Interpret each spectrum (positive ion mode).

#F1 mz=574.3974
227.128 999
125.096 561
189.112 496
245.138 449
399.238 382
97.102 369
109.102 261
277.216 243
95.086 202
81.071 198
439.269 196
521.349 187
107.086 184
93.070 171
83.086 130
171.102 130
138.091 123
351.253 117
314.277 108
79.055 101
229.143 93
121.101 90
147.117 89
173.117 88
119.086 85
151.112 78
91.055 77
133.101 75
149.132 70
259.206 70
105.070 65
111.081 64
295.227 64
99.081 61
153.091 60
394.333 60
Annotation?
Low-mass fragments fit 173.117 C9H17O3+, 151.112 C10H15O+, 149.132 C11H17+, 147.117 C11H15+, 138.091 C8H12NO+, 133.101 C10H13+, 125.096 C8H13O+, 121.101 C9H13+, 119.086 C9H11+, 111.081 C7H11O+, 109.102 C8H13+, 107.086 C8H11+, 105.070 C8H9+, 99.081 C6H11O+, 97.102 C7H13+, 95.086 C7H11+, 93.070 C7H9+, 91.055 C7H7+, 83.086 C6H11+, 81.071 C6H9+, 79.055 C6H7+. Candidate ion formulas, none certain: C30H56NO9+ (92% of fragment height). RT = 9.2 min

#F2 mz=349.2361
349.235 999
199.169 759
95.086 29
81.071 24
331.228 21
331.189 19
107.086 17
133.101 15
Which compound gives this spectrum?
Candidate ion formulas, none certain: C21H33O4+ (96% of fragment height). If right, neutral C21H32O4, [M+H]+. RT = 8.9 min

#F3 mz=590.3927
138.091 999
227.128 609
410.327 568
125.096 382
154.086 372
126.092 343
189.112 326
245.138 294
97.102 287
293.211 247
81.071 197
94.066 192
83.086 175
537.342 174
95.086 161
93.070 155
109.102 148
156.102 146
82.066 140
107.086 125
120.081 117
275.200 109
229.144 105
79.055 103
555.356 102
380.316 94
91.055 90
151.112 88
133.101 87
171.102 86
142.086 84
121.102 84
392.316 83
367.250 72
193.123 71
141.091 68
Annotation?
Precursor loses H2O + NH3 to 555.356. Low-mass fragments fit 171.102 C9H15O3+, 156.102 C8H14NO2+, 154.086 C8H12NO2+, 151.112 C10H15O+, 142.086 C7H12NO2+, 138.091 C8H12NO+, 133.101 C10H13+, 126.092 C7H12NO+, 125.096 C8H13O+, 121.102 C9H13+, 120.081 C8H10N+, 109.102 C8H13+, 107.086 C8H11+, 97.102 C7H13+, 95.086 C7H11+, 94.066 C6H8N+, 93.070 C7H9+, 91.055 C7H7+, 83.086 C6H11+, 82.066 C5H8N+, 81.071 C6H9+, 79.055 C6H7+. RT = 9.0 min

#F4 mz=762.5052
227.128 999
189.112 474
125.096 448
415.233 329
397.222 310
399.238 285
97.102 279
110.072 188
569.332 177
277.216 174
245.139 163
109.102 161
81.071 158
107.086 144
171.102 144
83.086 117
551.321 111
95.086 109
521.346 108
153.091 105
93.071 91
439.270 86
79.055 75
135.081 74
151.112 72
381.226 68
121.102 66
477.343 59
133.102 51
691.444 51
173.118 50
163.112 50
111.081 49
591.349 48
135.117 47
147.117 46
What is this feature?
Low-mass fragments fit 171.102 C9H15O3+, 135.081 C9H11O+, 133.102 C10H13+, 125.096 C8H13O+, 121.102 C9H13+, 110.072 C5H8N3+, 109.102 C8H13+, 107.086 C8H11+, 97.102 C7H13+, 95.086 C7H11+, 93.071 C7H9+, 83.086 C6H11+, 81.071 C6H9+, 79.055 C6H7+. RT = 9.1 min

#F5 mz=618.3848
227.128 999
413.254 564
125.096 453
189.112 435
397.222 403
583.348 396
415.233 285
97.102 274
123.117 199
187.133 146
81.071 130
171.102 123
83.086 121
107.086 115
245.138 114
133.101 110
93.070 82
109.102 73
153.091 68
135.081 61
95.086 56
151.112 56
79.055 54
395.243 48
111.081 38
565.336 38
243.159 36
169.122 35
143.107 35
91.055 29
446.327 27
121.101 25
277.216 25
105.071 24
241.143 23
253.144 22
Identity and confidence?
Best ion formula, uncertain: C31H56NO11+. RT = 9.1 min.
Fragment ions: 583.348: C31H51O10+ (H2O + NH3 lost); 415.233: C21H35O8+; 413.254: C22H37O7+; 397.222: C21H33O7+; 395.243: C22H35O6+; 245.138: C12H21O5+; 227.128: C12H19O4+; 189.112: C9H17O4+; 187.133: C10H19O3+; 171.102: C9H15O3+; 153.091: C9H13O2+; 151.112: C10H15O+; 135.081: C9H11O+; 133.101: C10H13+; 125.096: C8H13O+; 123.117: C9H15+; 109.102: C8H13+; 107.086: C8H11+; 97.102: C7H13+; 95.086: C7H11+; 93.070: C7H9+; 83.086: C6H11+; 81.071: C6H9+; 79.055: C6H7+

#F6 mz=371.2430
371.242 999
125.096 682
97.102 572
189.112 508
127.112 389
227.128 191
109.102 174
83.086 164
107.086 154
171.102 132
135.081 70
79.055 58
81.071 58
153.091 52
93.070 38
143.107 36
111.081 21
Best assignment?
C20H35O6+; most likely C20H34O6 as [M+H]+. No structure assigned. Estimated probability 0.80. RT = 8.9 min.
Fragment ions: 371.242: precursor; 227.128: C12H19O4+; 189.112: C9H17O4+; 171.102: C9H15O3+; 153.091: C9H13O2+; 143.107: C8H15O2+; 135.081: C9H11O+; 127.112: C8H15O+; 125.096: C8H13O+; 109.102: C8H13+; 107.086: C8H11+; 97.102: C7H13+; 93.070: C7H9+; 83.086: C6H11+; 81.071: C6H9+; 79.055: C6H7+

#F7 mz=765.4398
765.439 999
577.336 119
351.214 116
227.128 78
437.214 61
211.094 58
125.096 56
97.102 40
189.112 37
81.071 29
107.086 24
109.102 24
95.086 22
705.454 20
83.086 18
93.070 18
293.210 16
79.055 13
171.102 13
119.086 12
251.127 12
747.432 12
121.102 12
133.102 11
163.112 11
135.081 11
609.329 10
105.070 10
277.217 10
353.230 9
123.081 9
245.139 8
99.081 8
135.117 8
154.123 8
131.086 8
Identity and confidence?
C39H66NaO13+; most likely C39H66O13 as [M+Na]+. No structure assigned. Estimated probability 0.79. RT = 9.2 min.
Fragment ions: 765.439: precursor; 747.432: C39H64NaO12+ (H2O lost); 609.329: C32H49O11+; 577.336: C30H50NaO9+; 437.214: C21H34NaO8+; 353.230: C18H34NaO5+; 351.214: C18H32NaO5+; 293.210: C16H30NaO3+; 277.217: C18H29O2+; 251.127: C12H20NaO4+; 245.139: C12H21O5+; 227.128: C12H19O4+; 211.094: C9H16NaO4+; 189.112: C9H17O4+; 171.102: C9H15O3+; 163.112: C11H15O+; 135.117: C10H15+; 135.081: C9H11O+; 133.102: C10H13+; 131.086: C10H11+; 125.096: C8H13O+; 123.081: C8H11O+; 121.102: C9H13+; 119.086: C9H11+; 109.102: C8H13+; 107.086: C8H11+; 105.070: C8H9+; 99.081: C6H11O+; 97.102: C7H13+; 95.086: C7H11+; 93.070: C7H9+; 83.086: C6H11+; 81.071: C6H9+; 79.055: C6H7+

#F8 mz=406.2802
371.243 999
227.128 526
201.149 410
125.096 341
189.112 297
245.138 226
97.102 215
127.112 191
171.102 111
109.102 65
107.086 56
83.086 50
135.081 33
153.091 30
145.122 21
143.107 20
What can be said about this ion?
Best ion formula, uncertain: C20H40NO7+. RT = 8.9 min.
Fragment ions: 371.243: C20H35O6+ (H2O + NH3 lost); 245.138: C12H21O5+; 201.149: C11H21O3+; 189.112: C9H17O4+; 171.102: C9H15O3+; 127.112: C8H15O+; 125.096: C8H13O+; 109.102: C8H13+; 107.086: C8H11+; 97.102: C7H13+; 83.086: C6H11+

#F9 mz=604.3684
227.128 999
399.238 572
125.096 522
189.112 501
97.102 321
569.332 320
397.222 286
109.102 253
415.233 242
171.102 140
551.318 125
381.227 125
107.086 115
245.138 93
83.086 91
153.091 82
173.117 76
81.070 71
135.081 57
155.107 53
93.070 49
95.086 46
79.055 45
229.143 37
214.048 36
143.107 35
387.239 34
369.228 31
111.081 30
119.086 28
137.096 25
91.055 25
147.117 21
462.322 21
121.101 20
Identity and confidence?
Best ion formula, uncertain: C30H54NO11+. RT = 9.0 min.
Fragment ions: 569.332: C30H49O10+ (H2O + NH3 lost); 415.233: C21H35O8+; 399.238: C21H35O7+; 397.222: C21H33O7+; 381.227: C21H33O6+; 245.138: C12H21O5+; 227.128: C12H19O4+; 189.112: C9H17O4+; 173.117: C9H17O3+; 171.102: C9H15O3+; 155.107: C9H15O2+; 153.091: C9H13O2+; 135.081: C9H11O+; 125.096: C8H13O+; 109.102: C8H13+; 107.086: C8H11+; 97.102: C7H13+; 95.086: C7H11+; 93.070: C7H9+; 83.086: C6H11+; 81.070: C6H9+; 79.055: C6H7+

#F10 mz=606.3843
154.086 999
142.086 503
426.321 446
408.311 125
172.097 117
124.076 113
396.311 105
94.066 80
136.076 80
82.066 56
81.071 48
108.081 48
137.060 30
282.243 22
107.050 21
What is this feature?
Best ion formula, uncertain: C30H56NO11+. This scan alone may not settle the call. Estimated probability 0.84. RT = 8.7 min.
Fragment ions: 426.321: C24H44NO5+; 408.311: C24H42NO4+; 396.311: C23H42NO4+; 172.097: C8H14NO3+; 154.086: C8H12NO2+; 81.071: C6H9+

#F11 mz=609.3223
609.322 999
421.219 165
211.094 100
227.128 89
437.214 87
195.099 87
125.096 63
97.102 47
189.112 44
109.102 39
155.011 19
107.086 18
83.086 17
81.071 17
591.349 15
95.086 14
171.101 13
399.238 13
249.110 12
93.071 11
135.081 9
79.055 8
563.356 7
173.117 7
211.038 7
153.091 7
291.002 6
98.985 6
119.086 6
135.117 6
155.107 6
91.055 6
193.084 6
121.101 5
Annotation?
Low-mass fragments fit 135.081 C9H11O+, 125.096 C8H13O+, 109.102 C8H13+, 107.086 C8H11+, 97.102 C7H13+, 95.086 C7H11+, 93.071 C7H9+, 83.086 C6H11+, 81.071 C6H9+. RT = 9.0 min

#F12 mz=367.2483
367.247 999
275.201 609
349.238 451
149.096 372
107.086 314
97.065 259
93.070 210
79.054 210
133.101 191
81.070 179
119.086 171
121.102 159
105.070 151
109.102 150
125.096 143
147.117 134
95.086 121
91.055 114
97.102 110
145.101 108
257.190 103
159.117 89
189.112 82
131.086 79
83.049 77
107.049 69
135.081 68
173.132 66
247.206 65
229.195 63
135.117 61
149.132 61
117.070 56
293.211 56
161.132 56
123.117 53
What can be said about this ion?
Tentatively the lipid MG 18:4;O (C21H34O5, [M+H]+). Estimated probability 0.70. RT = 8.8 min.
Fragment ions: 367.247: precursor; 349.238: C21H33O4+ (H2O lost); 293.211: C18H29O3+ (C3H6O2 lost); 275.201: C18H27O2+ (C3H8O3 lost); 257.190: C18H25O+; 247.206: C17H27O+; 229.195: C17H25+; 189.112: C9H17O4+; 173.132: C13H17+; 161.132: C12H17+; 159.117: C12H15+; 149.132: C11H17+; 149.096: C10H13O+; 147.117: C11H15+; 145.101: C11H13+; 135.117: C10H15+; 135.081: C9H11O+; 133.101: C10H13+; 131.086: C10H11+; 125.096: C8H13O+; 123.117: C9H15+; 121.102: C9H13+; 119.086: C9H11+; 117.070: C9H9+; 109.102: C8H13+; 107.086: C8H11+; 107.049: C7H7O+; 105.070: C8H9+; 97.102: C7H13+; 97.065: C6H9O+; 95.086: C7H11+; 93.070: C7H9+; 91.055: C7H7+; 83.049: C5H7O+; 81.070: C6H9+; 79.054: C6H7+

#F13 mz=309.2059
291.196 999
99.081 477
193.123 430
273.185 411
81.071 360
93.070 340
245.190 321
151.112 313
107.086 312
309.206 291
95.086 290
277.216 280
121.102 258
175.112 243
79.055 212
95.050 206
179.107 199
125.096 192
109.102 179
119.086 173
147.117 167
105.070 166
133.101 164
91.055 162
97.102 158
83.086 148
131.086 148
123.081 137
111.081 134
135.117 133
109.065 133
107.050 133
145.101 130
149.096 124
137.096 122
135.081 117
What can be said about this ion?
Tentatively the lipid FA 18:4;O2 (C18H28O4, [M+H]+). Estimated probability 0.65. RT = 8.8 min.
Fragment ions: 309.206: precursor; 291.196: C18H27O3+ (H2O lost); 273.185: C18H25O2+ (2 H2O lost); 245.190: C17H25O+ (CH2O2 + H2O lost); 193.123: C12H17O2+; 179.107: C11H15O2+; 175.112: C12H15O+; 151.112: C10H15O+; 149.096: C10H13O+; 147.117: C11H15+; 145.101: C11H13+; 137.096: C9H13O+; 135.117: C10H15+; 135.081: C9H11O+; 133.101: C10H13+; 131.086: C10H11+; 125.096: C8H13O+; 123.081: C8H11O+; 121.102: C9H13+; 119.086: C9H11+; 111.081: C7H11O+; 109.102: C8H13+; 109.065: C7H9O+; 107.086: C8H11+; 107.050: C7H7O+; 105.070: C8H9+; 99.081: C6H11O+; 97.102: C7H13+; 95.086: C7H11+; 95.050: C6H7O+; 93.070: C7H9+; 91.055: C7H7+; 83.086: C6H11+; 81.071: C6H9+; 79.055: C6H7+

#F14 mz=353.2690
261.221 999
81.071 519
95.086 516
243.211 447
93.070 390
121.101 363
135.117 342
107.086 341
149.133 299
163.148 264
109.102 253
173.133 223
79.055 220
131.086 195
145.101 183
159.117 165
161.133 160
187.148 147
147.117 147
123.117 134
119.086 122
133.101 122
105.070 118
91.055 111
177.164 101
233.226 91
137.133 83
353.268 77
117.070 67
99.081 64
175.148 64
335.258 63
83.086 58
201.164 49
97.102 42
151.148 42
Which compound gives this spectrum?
Tentatively the lipid MG 18:3 (C21H36O4, [M+H]+). Estimated probability 0.57. RT = 8.9 min.
Fragment ions: 353.268: precursor; 335.258: C21H35O3+ (H2O lost); 261.221: C18H29O+ (C3H8O3 lost); 243.211: C18H27+; 233.226: C17H29+; 187.148: C14H19+; 177.164: C13H21+; 175.148: C13H19+; 173.133: C13H17+; 163.148: C12H19+; 161.133: C12H17+; 159.117: C12H15+; 151.148: C11H19+; 149.133: C11H17+; 147.117: C11H15+; 145.101: C11H13+; 137.133: C10H17+; 135.117: C10H15+; 133.101: C10H13+; 131.086: C10H11+; 123.117: C9H15+; 121.101: C9H13+; 119.086: C9H11+; 117.070: C9H9+; 109.102: C8H13+; 107.086: C8H11+; 105.070: C8H9+; 99.081: C6H11O+; 97.102: C7H13+; 95.086: C7H11+; 93.070: C7H9+; 91.055: C7H7+; 83.086: C6H11+; 81.071: C6H9+; 79.055: C6H7+

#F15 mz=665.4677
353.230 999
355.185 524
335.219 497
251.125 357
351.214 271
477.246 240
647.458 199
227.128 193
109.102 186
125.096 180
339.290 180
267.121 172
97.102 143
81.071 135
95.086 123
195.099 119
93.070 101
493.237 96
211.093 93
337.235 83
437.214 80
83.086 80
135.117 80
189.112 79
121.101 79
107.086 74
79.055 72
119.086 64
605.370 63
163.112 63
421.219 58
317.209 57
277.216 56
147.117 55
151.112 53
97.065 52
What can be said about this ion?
Precursor loses H2O to 647.458. Low-mass fragments fit 151.112 C10H15O+, 147.117 C11H15+, 135.117 C10H15+, 125.096 C8H13O+, 121.101 C9H13+, 119.086 C9H11+, 109.102 C8H13+, 107.086 C8H11+, 97.102 C7H13+, 97.065 C6H9O+, 95.086 C7H11+, 93.070 C7H9+, 83.086 C6H11+, 81.071 C6H9+, 79.055 C6H7+. RT = 9.1 min

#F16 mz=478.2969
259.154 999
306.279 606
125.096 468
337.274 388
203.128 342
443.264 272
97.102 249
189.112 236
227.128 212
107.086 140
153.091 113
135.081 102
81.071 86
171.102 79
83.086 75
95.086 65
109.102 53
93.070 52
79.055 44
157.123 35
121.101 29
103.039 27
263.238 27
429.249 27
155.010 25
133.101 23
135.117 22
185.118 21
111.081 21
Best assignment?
Low-mass fragments fit 171.102 C9H15O3+, 135.081 C9H11O+, 125.096 C8H13O+, 109.102 C8H13+, 107.086 C8H11+, 97.102 C7H13+, 95.086 C7H11+, 93.070 C7H9+, 83.086 C6H11+, 81.071 C6H9+. RT = 9.0 min

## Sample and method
Organism or sample type: Mus musculus
Mass spectrometer: Q Exactive
Study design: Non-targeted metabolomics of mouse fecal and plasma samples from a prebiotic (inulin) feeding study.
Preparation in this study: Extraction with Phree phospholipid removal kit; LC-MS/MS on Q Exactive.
Extract: Phree phospholipid removal kit
Treatment: inulin prebiotic
Dataset: Plasma and Fecal Samples
